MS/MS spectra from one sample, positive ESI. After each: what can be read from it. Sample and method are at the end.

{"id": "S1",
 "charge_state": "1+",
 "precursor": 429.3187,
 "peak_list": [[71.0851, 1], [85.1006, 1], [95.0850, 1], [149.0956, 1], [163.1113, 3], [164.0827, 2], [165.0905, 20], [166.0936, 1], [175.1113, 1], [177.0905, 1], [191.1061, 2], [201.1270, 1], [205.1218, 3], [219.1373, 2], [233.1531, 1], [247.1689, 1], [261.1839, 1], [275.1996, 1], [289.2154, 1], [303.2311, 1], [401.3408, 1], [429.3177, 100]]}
By mass alone: 165.0905 C10H13O2+, 163.1113 C11H15O+, 149.0956 C10H13O+. Ranked ion formulas (unconfirmed): C22H46NaO6+ (score 0.12, explains 83%). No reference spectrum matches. Retention time: 789 s.

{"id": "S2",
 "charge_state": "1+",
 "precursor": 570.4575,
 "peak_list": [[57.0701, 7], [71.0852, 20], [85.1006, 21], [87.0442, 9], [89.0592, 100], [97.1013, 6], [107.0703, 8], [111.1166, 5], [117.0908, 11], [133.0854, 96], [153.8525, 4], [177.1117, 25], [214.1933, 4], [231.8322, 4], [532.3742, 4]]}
By mass alone: 133.0854 C6H13O3+, 117.0908 C6H13O2+, 111.1166 C8H15+, 107.0703 C4H11O3+, 89.0592 C4H9O2+, 85.1006 C6H13+, 71.0852 C5H11+, 57.0701 C4H9+. Often a marker: 133.0854 (polyethylene glycol unit), 89.0592 (polyethylene glycol unit); isomers are possible. No formula scored well. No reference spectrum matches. Retention time: 694 s.

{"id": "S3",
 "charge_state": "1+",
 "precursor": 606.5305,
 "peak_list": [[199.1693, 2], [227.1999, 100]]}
Ranked ion formulas (unconfirmed): C34H72NO7+ (score 0.57, explains 70%). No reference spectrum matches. Retention time: 777 s.

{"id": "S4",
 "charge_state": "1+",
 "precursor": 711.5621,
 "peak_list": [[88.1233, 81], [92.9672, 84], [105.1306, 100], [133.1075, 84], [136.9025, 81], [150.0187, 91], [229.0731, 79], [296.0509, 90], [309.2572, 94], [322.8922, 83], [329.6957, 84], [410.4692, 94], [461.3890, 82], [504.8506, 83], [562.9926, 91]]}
Best ion formula, uncertain: C38H79O11+. This ion alone may not settle the call. Retention time: 676 s.

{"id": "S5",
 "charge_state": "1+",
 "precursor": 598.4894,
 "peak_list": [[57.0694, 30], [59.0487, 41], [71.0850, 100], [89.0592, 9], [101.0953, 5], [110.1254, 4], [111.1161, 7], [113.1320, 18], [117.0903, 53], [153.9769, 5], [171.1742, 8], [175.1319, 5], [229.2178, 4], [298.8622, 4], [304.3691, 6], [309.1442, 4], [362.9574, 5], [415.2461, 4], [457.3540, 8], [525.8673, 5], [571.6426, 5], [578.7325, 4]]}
C31H68NO9+; most likely C31H64O9 as [M+NH4]+. No structure assigned. Class: Organooxygen compounds. Estimated probability 0.87. Retention time: 644 s.
Peak formulas, by exact mass: m/z 175.1319 C9H19O3+ | m/z 171.1742 C11H23O+ | m/z 117.0903 C6H13O2+ | m/z 113.1320 C8H17+ | m/z 111.1161 C8H15+ | m/z 101.0953 C6H13O+ | m/z 71.0850 C5H11+ | m/z 59.0487 C3H7O+ | m/z 57.0694 C4H9+

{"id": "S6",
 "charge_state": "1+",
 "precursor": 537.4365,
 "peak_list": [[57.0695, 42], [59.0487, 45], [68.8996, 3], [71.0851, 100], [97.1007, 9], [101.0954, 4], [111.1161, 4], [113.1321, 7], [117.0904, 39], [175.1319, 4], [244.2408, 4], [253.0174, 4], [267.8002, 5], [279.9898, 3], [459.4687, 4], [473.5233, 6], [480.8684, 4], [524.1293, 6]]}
C29H61O8+; most likely C29H60O8 as [M+H]+. No structure assigned. Class: Organooxygen compounds. Estimated probability 0.88. Retention time: 646 s.
Peak formulas, by exact mass: m/z 117.0904 C6H13O2+ | m/z 113.1321 C8H17+ | m/z 101.0954 C6H13O+ | m/z 97.1007 C7H13+ | m/z 71.0851 C5H11+ | m/z 59.0487 C3H7O+ | m/z 57.0695 C4H9+
Chance of each structure for C29H60O8 [M+H]+: CCCCCCCCOCC(C)OCC(C)OCC(C)OCC(C)OCC(C)OCC(C)OCC(C)O (in silico) (16%) | not listed (84%)

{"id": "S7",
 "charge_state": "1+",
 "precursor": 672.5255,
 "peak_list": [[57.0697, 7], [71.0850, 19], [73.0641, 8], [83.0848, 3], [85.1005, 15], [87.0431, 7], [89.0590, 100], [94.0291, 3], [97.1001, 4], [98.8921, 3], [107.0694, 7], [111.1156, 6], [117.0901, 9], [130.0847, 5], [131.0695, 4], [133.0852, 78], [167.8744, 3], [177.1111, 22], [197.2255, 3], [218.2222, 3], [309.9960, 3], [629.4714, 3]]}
Tentatively CCCCCCCCCCCCCCOCCOCCOCCOCCOCCOCCOCCOCCOCCOCCO or a related isomer (C34H70O11, [M+NH4]+). Class: Organooxygen compounds. Estimated probability 0.53. Retention time: 728 s.
Peak formulas, by exact mass: m/z 177.1111 C8H17O4+ | m/z 133.0852 C6H13O3+ | m/z 131.0695 C6H11O3+ | m/z 117.0901 C6H13O2+ | m/z 111.1156 C8H15+ | m/z 107.0694 C4H11O3+ | m/z 97.1001 C7H13+ | m/z 89.0590 C4H9O2+ | m/z 87.0431 C4H7O2+ | m/z 85.1005 C6H13+ | m/z 73.0641 C4H9O+ | m/z 71.0850 C5H11+ | m/z 57.0697 C4H9+
Chance of each structure for C34H70O11 [M+NH4]+: CCCCCCCCCCCCCCOCCOCCOCCOCCOCCOCCOCCOCCOCCOCCO (35%) | not listed (65%)

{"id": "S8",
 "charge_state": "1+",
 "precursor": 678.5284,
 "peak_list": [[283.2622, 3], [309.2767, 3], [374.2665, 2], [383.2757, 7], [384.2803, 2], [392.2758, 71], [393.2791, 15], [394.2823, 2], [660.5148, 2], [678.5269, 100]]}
C38H73NNaO7+; most likely C38H73NO7 as [M+Na]+. No structure assigned. Estimated probability 0.76. Retention time: 808 s.
Peak formulas, by exact mass: m/z 678.5269 C38H73NNaO7+ (precursor) | m/z 392.2758 C21H39NNaO4+ | m/z 383.2757 C20H40NaO5+ | m/z 309.2767 C20H37O2+

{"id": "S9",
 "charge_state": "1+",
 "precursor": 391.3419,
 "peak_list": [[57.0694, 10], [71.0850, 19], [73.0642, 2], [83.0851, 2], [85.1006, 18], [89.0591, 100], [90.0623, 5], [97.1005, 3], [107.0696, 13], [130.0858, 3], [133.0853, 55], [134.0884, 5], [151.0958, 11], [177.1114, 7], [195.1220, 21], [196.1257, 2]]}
Tentatively 2-[2-[2-(2-tetradecoxyethoxy)ethoxy]ethoxy]ethanol, CCCCCCCCCCCCCCOCCOCCOCCOCCO or a related isomer (C22H46O5, [M+H]+). Class: Organooxygen compounds. Estimated probability 0.64. Retention time: 714 s.
Peak formulas, by exact mass: m/z 195.1220 C8H19O5+ | m/z 151.0958 C6H15O4+ | m/z 107.0696 C4H11O3+ | m/z 85.1006 C6H13+ | m/z 71.0850 C5H11+ | m/z 57.0694 C4H9+
Chance of each structure for C22H46O5 [M+H]+: 2-[2-[2-(2-tetradecoxyethoxy)ethoxy]ethoxy]ethanol, CCCCCCCCCCCCCCOCCOCCOCCOCCO (64%) | not listed (36%)

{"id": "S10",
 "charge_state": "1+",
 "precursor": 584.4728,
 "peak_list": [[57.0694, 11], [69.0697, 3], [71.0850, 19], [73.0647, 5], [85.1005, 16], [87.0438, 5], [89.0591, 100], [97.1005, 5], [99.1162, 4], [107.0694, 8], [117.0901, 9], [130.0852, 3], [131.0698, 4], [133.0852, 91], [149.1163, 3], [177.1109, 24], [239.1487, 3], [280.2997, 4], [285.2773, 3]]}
Tentatively CCCCCCCCCCCCCCOCCOCCOCCOCCOCCOCCOCCOCCO or a related isomer (C30H62O9, [M+NH4]+). Class: Organooxygen compounds. Estimated probability 0.53. Retention time: 724 s.
Peak formulas, by exact mass: m/z 177.1109 C8H17O4+ | m/z 133.0852 C6H13O3+ | m/z 131.0698 C6H11O3+ | m/z 117.0901 C6H13O2+ | m/z 107.0694 C4H11O3+ | m/z 97.1005 C7H13+ | m/z 89.0591 C4H9O2+ | m/z 87.0438 C4H7O2+ | m/z 85.1005 C6H13+ | m/z 73.0647 C4H9O+ | m/z 71.0850 C5H11+ | m/z 57.0694 C4H9+
Chance of each structure for C30H62O9 [M+NH4]+: CCCCCCCCCCCCCCOCCOCCOCCOCCOCCOCCOCCOCCO (36%) | not listed (64%)

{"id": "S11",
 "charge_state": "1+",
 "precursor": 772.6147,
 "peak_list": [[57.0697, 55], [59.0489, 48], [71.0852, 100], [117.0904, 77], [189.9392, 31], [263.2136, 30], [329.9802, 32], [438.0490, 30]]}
C40H86NO12+; most likely C40H82O12 as [M+NH4]+. No structure assigned. A better scan would help confirm this. Estimated probability 0.77. Retention time: 673 s.
Peak formulas, by exact mass: m/z 117.0904 C6H13O2+ | m/z 71.0852 C5H11+ | m/z 59.0489 C3H7O+ | m/z 57.0697 C4H9+

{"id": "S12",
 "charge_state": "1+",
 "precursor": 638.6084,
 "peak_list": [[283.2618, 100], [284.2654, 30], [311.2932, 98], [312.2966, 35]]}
Best ion formula, uncertain: C40H80NO4+. Estimated probability 0.85. Retention time: 809 s.
Peak formulas, by exact mass: m/z 311.2932 C20H39O2+ | m/z 283.2618 C18H35O2+

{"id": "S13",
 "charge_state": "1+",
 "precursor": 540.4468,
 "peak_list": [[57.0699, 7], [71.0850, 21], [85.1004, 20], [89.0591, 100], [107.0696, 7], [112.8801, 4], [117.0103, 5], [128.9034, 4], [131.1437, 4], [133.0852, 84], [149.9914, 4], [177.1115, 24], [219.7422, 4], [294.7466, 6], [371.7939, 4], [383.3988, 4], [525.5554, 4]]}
C28H62NO8+; most likely C28H58O8 as [M+NH4]+. No structure assigned. Class: Organooxygen compounds. Estimated probability 0.88. Retention time: 723 s.
Peak formulas, by exact mass: m/z 107.0696 C4H11O3+ | m/z 85.1004 C6H13+ | m/z 71.0850 C5H11+ | m/z 57.0699 C4H9+
Chance of each structure for C28H58O8 [M+NH4]+: CCCCCCCCCCCCCCOCCOCCOCCOCCOCCOCCOCCO (21%) | CCCCCCCCCCCCC(C)OCCOCCOCCOCCOCCOCCOCCO (in silico) (8%) | not listed (71%)

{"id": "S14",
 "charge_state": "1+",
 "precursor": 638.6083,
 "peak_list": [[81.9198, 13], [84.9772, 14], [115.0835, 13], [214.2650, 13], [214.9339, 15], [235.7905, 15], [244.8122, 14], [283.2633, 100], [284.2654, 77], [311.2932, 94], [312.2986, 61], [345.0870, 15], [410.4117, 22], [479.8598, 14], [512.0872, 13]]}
Best ion formula, uncertain: C40H80NO4+. A better scan would help confirm this. Retention time: 826 s.

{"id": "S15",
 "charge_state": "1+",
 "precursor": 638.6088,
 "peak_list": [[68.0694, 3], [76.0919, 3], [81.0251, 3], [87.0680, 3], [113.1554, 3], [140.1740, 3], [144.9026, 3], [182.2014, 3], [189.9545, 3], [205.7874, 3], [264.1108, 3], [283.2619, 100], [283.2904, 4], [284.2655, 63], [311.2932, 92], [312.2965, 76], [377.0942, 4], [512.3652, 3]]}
Best ion formula, uncertain: C40H80NO4+. A better scan would help confirm this. Estimated probability 0.83. Retention time: 815 s.
Peak formulas, by exact mass: m/z 311.2932 C20H39O2+ | m/z 283.2619 C18H35O2+

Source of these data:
Source given for the study: environmental samples
MS platform: LTQ Orbitrap Elite
Study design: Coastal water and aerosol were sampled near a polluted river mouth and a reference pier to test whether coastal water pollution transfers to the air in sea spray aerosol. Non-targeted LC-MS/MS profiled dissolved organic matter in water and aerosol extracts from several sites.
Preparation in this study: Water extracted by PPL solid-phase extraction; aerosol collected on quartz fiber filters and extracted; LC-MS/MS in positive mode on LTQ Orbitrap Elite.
This injection: extract: PPL solid-phase extraction; site: Tijuana River; latitude and longitude as deposited: 32.55 N, 117.08 W; material: seawater or river water; method: LC-MS/MS positive mode, LTQ Orbitrap Elite; setting: river water (Tijuana River)
Dataset: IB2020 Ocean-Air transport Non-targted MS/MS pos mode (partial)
